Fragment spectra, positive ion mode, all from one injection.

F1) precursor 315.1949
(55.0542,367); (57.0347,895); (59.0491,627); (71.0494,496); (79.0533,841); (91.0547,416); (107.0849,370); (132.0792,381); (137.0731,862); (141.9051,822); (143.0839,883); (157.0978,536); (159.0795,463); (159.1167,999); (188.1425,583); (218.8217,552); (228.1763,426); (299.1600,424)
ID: The ion is C20H27O3+. Elutes at 5.5 min.

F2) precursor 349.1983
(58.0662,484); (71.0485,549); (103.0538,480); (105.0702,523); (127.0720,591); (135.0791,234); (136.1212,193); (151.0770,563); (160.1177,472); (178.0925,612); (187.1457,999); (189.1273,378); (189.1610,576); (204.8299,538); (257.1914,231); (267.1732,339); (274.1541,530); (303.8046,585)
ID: Losses from the precursor: C6H10O5 to 187.1457. By mass alone: 105.0702 C8H9+, 103.0538 C8H7+. Elutes at 5.5 min.

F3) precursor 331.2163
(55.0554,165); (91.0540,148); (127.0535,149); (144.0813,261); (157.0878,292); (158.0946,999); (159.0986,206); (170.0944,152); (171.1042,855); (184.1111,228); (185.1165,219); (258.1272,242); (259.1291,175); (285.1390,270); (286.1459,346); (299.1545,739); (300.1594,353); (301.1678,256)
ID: Ion formula probably C23H27N2+. This scan alone may not settle the call. Elutes at 5.5 min.

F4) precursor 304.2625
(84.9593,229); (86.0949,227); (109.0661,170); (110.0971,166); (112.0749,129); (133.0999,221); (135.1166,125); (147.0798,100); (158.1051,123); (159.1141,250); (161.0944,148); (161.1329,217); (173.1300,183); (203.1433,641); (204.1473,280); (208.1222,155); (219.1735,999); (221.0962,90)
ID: C20H34NO+; most likely C20H33NO as [M+H]+. No structure assigned. Elutes at 5.5 min.

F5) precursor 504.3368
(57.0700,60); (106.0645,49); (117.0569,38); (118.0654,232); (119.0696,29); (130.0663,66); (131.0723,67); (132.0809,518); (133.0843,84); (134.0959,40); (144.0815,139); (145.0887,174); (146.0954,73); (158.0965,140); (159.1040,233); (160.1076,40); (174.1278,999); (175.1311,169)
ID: By mass alone: 174.1278 C12H16N+, 158.0965 C11H12N+, 144.0815 C10H10N+, 132.0809 C9H10N+, 118.0654 C8H8N+, 57.0700 C4H9+. Elutes at 5.5 min.

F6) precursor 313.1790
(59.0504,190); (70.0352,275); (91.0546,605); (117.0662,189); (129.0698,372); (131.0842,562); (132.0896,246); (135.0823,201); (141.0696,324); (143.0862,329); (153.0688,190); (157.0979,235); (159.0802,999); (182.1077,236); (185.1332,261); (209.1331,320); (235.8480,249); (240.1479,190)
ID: C20H25O3+; most likely C20H24O3 as [M+H]+. No structure assigned. Elutes at 5.5 min.

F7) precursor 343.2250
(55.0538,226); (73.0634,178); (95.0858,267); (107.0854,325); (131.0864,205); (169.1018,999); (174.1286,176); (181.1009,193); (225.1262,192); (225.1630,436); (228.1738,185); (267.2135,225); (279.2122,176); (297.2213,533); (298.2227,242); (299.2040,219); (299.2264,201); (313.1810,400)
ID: Ion formula probably C22H31O3+. Elutes at 5.6 min.

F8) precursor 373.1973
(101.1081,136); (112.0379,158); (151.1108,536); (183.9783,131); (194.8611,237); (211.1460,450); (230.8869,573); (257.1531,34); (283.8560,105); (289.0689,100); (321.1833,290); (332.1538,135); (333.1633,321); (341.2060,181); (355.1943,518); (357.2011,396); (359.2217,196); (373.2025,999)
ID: Losses from the precursor: C6H10O5 to 211.1460. By mass alone: 101.1081 C5H13N2+. Elutes at 5.6 min.

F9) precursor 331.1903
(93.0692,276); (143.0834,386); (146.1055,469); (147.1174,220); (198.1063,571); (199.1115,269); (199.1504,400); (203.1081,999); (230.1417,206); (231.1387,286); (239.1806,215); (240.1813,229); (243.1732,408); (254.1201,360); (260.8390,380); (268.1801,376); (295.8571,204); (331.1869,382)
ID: Ion formula probably C20H27O4+. Elutes at 5.6 min.

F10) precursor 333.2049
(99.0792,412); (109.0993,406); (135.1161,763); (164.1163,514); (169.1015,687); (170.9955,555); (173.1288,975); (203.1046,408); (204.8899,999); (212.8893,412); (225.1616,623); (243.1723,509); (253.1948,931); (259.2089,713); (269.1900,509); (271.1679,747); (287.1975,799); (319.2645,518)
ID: Ion formula probably C20H29O4+. Elutes at 5.6 min.

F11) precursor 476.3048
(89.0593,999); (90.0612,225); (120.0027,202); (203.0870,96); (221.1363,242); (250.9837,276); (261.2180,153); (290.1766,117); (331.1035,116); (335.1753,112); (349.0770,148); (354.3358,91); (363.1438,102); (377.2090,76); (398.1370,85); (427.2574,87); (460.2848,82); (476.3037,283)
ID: Tentatively decaethylene glycol, OCCOCCOCCOCCOCCOCCOCCOCCOCCOCCO (C20H42O11, [M+NH4]+). Elutes at 5.7 min.

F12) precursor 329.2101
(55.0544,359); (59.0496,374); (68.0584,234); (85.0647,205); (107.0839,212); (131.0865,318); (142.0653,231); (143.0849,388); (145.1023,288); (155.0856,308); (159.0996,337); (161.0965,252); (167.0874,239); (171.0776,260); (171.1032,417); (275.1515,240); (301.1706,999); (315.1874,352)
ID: Ion formula probably C21H29O3+. Elutes at 5.8 min.

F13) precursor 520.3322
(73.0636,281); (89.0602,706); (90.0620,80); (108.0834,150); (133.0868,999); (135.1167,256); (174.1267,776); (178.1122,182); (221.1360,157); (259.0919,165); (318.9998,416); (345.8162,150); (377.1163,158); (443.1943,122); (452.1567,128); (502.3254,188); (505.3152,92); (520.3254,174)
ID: Likely undecaethylene glycol, OCCOCCOCCOCCOCCOCCOCCOCCOCCOCCOCCO (C22H46O12, [M+NH4]+). Elutes at 5.9 min.

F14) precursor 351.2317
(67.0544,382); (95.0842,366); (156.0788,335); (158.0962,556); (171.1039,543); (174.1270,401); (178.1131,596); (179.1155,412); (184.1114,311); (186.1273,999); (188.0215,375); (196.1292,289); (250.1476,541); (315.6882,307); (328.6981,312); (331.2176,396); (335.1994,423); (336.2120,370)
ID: By mass alone: 158.0962 C11H12N+, 67.0544 C5H7+. Elutes at 5.9 min.

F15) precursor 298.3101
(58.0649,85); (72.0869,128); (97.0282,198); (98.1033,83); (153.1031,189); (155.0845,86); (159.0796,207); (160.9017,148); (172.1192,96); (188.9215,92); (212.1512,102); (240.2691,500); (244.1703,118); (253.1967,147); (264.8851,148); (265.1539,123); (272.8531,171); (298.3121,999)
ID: Ion formula probably C19H40NO+. Elutes at 6.0 min.

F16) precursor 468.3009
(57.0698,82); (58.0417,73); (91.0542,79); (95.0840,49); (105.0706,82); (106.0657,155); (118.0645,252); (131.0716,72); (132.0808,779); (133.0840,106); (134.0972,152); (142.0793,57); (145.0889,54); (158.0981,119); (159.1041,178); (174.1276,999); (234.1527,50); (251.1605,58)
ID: By mass alone: 174.1276 C12H16N+, 134.0972 C9H12N+, 132.0808 C9H10N+, 106.0657 C7H8N+, 105.0706 C8H9+, 91.0542 C7H7+, 57.0698 C4H9+. Elutes at 6.1 min.

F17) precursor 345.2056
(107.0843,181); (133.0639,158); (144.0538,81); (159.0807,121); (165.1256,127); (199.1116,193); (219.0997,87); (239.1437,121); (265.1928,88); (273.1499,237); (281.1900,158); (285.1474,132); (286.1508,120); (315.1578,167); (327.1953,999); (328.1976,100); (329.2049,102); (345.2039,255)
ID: C21H29O4+; most likely C21H28O4 as [M+H]+. No structure assigned. Elutes at 6.1 min.
Ranked candidates for C21H28O4 [M+H]+: 21-Deoxycortisone, CC(=O)C1(O)CCC2C3CCC4=CC(=O)CCC4(C)C3C(=O)CC21C: 0.23; 21-hydroxypregn-4-ene-3,11,20-trione, CC12CCC(=O)C=C1CCC1C2C(=O)CC2(C)C(C(=O)CO)CCC12: 0.21; not listed: 0.56
Annotated peaks: m/z 159.0807 C11H11O+ loss of C10H18O3; m/z 199.1116 C14H15O+ loss of C7H14O3; m/z 239.1437 C17H19O+ loss of C4H10O3; m/z 273.1499 C17H21O3+ loss of C4H8O; m/z 281.1900 C20H25O+ loss of CH2O2 + H2O; m/z 327.1953 C21H27O3+ loss of H2O; m/z 345.2039 precursor

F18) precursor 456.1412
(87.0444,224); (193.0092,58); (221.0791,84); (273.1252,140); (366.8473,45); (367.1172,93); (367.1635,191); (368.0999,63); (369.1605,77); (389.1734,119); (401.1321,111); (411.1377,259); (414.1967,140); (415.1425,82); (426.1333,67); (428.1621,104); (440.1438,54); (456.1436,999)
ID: Losses from the precursor: CH2O to 426.1333. By mass alone: 87.0444 C4H7O2+. Elutes at 6.1 min.

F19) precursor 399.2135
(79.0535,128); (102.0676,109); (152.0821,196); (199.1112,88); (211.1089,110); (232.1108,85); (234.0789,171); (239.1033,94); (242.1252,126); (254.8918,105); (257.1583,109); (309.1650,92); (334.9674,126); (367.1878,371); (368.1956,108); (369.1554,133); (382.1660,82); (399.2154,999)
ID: Losses from the precursor: CH4O to 367.1878. By mass alone: 152.0821 C7H10N3O+. Elutes at 6.2 min.

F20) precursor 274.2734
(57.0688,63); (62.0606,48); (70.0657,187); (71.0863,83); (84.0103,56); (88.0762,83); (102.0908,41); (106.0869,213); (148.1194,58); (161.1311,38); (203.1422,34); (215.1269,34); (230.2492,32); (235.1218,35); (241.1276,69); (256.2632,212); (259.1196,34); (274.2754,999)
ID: [M+H]+ of C16H35NO2; a weak lead is Lauryldiethanolamine, CCCCCCCCCCCCN(CCO)CCO or something close to it. Likely class: Organonitrogen compounds. Elutes at 6.2 min.
Ranked candidates: Lauryldiethanolamine, CCCCCCCCCCCCN(CCO)CCO as [M+H]+: 0.62; Palmitic acid, CCCCCCCCCCCCCCCC(=O)O as [M+NH4]+: 0.07; Methyl pentadecanoate, CCCCCCCCCCCCCCC(=O)OC as [M+NH4]+: 0.03; not listed: 0.28
Annotated peaks: m/z 62.0606 C2H8NO+; m/z 70.0657 C4H8N+; m/z 71.0863 C5H11+; m/z 88.0762 C4H10NO+ loss of C12H26O; m/z 102.0908 C5H12NO+ loss of C11H24O; m/z 106.0869 C4H12NO2+ loss of C12H24; m/z 230.2492 C14H32NO+ loss of C2H4O; m/z 256.2632 C16H34NO+ loss of H2O; m/z 274.2754 precursor

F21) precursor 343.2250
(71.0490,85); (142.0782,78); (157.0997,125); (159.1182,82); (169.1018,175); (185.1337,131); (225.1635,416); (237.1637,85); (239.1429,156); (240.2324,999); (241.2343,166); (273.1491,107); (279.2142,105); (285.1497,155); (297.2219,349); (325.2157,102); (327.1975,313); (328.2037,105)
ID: Ion formula probably C22H31O3+. Elutes at 6.2 min.
Annotated peaks: m/z 71.0490 C4H7O+; m/z 169.1018 C13H13+ loss of C9H18O3; m/z 185.1337 C14H17+ loss of C8H14O3; m/z 225.1635 C17H21+ loss of C5H10O3; m/z 237.1637 C18H21+ loss of C4H10O3; m/z 239.1429 C17H19O+ loss of C5H12O2; m/z 273.1491 C17H21O3+ loss of C5H10; m/z 285.1497 C18H21O3+ loss of C4H10; m/z 297.2219 C21H29O+ loss of CH2O2; m/z 325.2157 C22H29O2+ loss of H2O; m/z 327.1975 C21H27O3+ loss of CH4

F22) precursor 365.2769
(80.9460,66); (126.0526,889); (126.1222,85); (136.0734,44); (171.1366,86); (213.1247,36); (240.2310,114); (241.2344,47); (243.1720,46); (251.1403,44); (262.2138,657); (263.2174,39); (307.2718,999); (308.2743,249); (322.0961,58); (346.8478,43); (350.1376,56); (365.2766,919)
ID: [M+Na]+ of C19H38N2O3; probably Lauramidopropyl betaine, CCCCCCCCCCCC(=O)NCCC[N+](C)(C)CC(=O)[O-] or a near isomer. Likely class: Carboxylic acids and derivatives. Elutes at 6.3 min.
Ranked candidates for C19H38N2O3 [M+Na]+: Lauramidopropyl betaine, CCCCCCCCCCCC(=O)NCCC[N+](C)(C)CC(=O)[O-]: 0.90; not listed: 0.10
Annotated peaks: m/z 126.0526 C4H9NNaO2+; m/z 136.0734 C6H11NNaO+; m/z 262.2138 C15H29NNaO+ loss of C4H9NO2; m/z 307.2718 C17H36N2NaO+ loss of C2H2O2; m/z 365.2766 precursor

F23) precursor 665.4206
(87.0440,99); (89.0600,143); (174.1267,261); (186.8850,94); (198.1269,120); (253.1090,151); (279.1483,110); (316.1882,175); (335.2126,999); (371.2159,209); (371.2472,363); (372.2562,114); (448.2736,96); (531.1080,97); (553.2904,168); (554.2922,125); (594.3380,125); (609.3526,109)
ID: By mass alone: 89.0600 C4H9O2+, 87.0440 C4H7O2+. Elutes at 6.3 min.

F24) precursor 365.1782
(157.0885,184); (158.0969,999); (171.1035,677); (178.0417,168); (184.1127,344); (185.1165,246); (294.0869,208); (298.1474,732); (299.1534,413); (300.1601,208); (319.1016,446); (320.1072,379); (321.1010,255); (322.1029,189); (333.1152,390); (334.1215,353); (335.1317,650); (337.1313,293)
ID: Losses from the precursor: C6H12O6 to 185.1165. By mass alone: 158.0969 C11H12N+. Elutes at 6.4 min.

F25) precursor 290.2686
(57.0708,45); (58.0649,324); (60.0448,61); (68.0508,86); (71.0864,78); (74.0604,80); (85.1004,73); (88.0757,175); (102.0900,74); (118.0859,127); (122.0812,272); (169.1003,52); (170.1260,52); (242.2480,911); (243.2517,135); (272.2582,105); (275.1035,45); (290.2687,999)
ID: [M+H]+ of C16H35NO3; a weak lead is N,N-bis(2-hydroxyethyl)dodecan-1-amine oxide, CCCCCCCCCCCC[N+]([O-])(CCO)CCO or something close to it. Likely class: Organonitrogen compounds. Elutes at 6.4 min.
Ranked candidates for C16H35NO3 [M+H]+: N,N-bis(2-hydroxyethyl)dodecan-1-amine oxide, CCCCCCCCCCCC[N+]([O-])(CCO)CCO: 0.40; not listed: 0.60
Annotated peaks: m/z 57.0708 C4H9+; m/z 58.0649 C3H8N+; m/z 60.0448 C2H6NO+; m/z 71.0864 C5H11+; m/z 74.0604 C3H8NO+; m/z 85.1004 C6H13+; m/z 88.0757 C4H10NO+; m/z 118.0859 C5H12NO2+ loss of C11H24O; m/z 122.0812 C4H12NO3+ loss of C12H24; m/z 242.2480 C15H32NO+ loss of CH4O2; m/z 272.2582 C16H34NO2+ loss of H2O; m/z 290.2687 precursor

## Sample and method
Source: Tolypocladium inflatum
Acquired on: 6545 Q-TOF LC/MS
Preparation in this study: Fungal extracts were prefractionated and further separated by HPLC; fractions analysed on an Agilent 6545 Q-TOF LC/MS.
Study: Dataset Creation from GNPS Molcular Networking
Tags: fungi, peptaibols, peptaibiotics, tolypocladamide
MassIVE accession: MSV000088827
